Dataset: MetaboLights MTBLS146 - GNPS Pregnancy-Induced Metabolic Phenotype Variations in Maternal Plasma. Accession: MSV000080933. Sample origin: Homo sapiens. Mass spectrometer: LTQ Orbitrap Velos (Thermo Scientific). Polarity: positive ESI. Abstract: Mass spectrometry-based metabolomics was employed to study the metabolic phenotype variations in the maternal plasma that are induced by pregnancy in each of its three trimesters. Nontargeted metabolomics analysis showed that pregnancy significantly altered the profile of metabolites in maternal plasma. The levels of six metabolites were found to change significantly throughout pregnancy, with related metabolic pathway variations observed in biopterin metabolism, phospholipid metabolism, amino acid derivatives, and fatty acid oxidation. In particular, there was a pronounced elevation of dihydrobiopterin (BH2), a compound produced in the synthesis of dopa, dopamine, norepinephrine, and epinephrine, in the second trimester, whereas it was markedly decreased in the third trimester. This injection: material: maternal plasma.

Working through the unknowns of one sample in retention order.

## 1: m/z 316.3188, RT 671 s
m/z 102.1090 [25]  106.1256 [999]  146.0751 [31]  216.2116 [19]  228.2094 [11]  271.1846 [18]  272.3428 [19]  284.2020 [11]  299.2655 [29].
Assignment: Tentative composition C19H42NO2+. A better scan would help confirm this. Some main peaks are unassigned, so the spectrum may be mixed.

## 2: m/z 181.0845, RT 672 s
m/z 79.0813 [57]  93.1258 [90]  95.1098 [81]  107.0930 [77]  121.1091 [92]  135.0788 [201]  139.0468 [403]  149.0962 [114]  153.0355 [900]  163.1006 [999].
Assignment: Tentative composition C10H13O3+. A better scan would help confirm this. Some main peaks are unassigned, so the spectrum may be mixed.

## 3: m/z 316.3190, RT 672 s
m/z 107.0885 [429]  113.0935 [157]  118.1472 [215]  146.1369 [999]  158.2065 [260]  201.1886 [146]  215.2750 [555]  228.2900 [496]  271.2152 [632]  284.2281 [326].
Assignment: Tentative composition C19H42NO2+. A better scan would help confirm this. Some main peaks are unassigned, so the spectrum may be mixed.

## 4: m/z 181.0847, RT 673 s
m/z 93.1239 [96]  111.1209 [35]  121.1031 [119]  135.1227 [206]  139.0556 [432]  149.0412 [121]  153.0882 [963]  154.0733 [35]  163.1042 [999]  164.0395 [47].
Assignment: Tentative composition C10H13O3+. A better scan would help confirm this. Some main peaks are unassigned, so the spectrum may be mixed.

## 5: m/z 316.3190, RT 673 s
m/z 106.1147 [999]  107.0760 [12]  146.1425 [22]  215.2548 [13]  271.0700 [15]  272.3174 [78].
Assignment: Tentative composition C19H42NO2+. A better scan would help confirm this. Some main peaks are unassigned, so the spectrum may be mixed.

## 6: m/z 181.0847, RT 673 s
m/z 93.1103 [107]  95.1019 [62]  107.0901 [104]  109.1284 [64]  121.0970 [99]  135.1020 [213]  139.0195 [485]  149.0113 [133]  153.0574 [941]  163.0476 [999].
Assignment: Tentative composition C10H13O3+. A better scan would help confirm this. Some main peaks are unassigned, so the spectrum may be mixed.

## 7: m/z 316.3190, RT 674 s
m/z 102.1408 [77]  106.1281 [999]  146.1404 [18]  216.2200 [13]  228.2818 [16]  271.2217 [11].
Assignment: Tentative composition C19H42NO2+. A better scan would help confirm this. Some main peaks are unassigned, so the spectrum may be mixed.

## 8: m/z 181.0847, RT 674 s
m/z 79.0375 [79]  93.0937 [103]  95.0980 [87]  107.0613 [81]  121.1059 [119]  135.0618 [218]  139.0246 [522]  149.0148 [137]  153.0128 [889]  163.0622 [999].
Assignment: Tentative composition C10H13O3+. A better scan would help confirm this. Some main peaks are unassigned, so the spectrum may be mixed.
